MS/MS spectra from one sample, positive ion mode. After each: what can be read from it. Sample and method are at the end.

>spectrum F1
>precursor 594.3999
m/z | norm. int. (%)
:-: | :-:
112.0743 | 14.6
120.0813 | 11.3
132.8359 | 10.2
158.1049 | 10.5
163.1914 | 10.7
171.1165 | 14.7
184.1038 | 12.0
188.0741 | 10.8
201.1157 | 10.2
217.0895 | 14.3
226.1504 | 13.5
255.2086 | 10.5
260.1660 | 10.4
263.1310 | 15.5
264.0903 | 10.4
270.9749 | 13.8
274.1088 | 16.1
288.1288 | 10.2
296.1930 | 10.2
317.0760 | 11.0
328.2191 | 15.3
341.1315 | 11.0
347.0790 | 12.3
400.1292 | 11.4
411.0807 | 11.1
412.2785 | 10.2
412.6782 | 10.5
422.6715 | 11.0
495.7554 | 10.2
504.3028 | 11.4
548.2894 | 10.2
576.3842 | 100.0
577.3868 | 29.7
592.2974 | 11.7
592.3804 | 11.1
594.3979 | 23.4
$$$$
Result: Ion formula probably C33H56NO8+. Retention 4.4 min.

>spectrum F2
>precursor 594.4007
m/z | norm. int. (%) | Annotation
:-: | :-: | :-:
109.0528 | 5.3 | C6H7NO+•
120.0820 | 11.0 | C8H10N+
123.0809 | 6.1 | C8H11O+
132.0810 | 5.1 | C9H10N+
136.0772 | 8.7 | 
140.1075 | 17.1 | C8H14NO+
143.1207 | 5.7 | 
156.0686 | 5.5 | 
162.1262 | 18.0 | 
162.1571 | 5.3 | 
163.1322 | 7.5 | 
165.0198 | 4.9 | 
170.0573 | 5.7 | C8H10O4+•
195.1018 | 5.6 | C11H15O3+
219.1159 | 5.4 | 
223.1767 | 5.7 | 
227.1694 | 6.3 | 
237.1496 | 5.1 | C14H21O3+
255.2158 | 9.4 | 
256.2183 | 4.9 | 
339.2764 | 5.1 | 
362.1726 | 8.6 | C20H26O6+•
366.0132 | 5.3 | 
410.1986 | 5.3 | 
428.9102 | 4.9 | 
432.1768 | 5.2 | 
436.1862 | 5.1 | 
499.1826 | 4.9 | 
558.3826 | 9.6 | C33H52NO6+ (2 H2O lost)
559.3974 | 5.9 | 
574.3758 | 13.3 | 
576.3884 | 49.9 | C33H54NO7+ (H2O lost)
577.3891 | 16.3 | 
592.3209 | 6.5 | 
592.3843 | 27.1 | 
594.4009 | 100.0 | C33H56NO8+ precursor
$$$$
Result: Ion formula probably C33H56NO8+. (p = 0.83). Retention 4.6 min.

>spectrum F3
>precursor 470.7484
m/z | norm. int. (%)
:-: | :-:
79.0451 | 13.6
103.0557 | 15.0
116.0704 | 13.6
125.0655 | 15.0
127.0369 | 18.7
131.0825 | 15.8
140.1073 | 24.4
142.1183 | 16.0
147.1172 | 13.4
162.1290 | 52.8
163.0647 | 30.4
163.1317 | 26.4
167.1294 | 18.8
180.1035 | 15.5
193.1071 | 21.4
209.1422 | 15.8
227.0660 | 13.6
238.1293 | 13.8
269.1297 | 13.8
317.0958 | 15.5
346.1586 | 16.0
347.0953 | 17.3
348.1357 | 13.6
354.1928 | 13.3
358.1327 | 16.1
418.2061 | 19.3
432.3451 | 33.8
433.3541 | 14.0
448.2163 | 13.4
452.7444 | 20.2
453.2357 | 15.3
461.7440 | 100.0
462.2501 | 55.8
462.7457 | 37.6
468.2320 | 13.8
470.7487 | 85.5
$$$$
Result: Low-mass fragments fit 167.1294 C8H15N4+, 147.1172 C11H15+, 140.1073 C8H14NO+, 116.0704 C5H10NO2+. Retention 4.6 min.

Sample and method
Organism or sample type: Homo sapiens
Acquired on: maXis
Study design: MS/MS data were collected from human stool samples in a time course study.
Method: maXis instrument, MS/MS
Material: stool
Dataset: Human Stool Study from Human Stool
Repository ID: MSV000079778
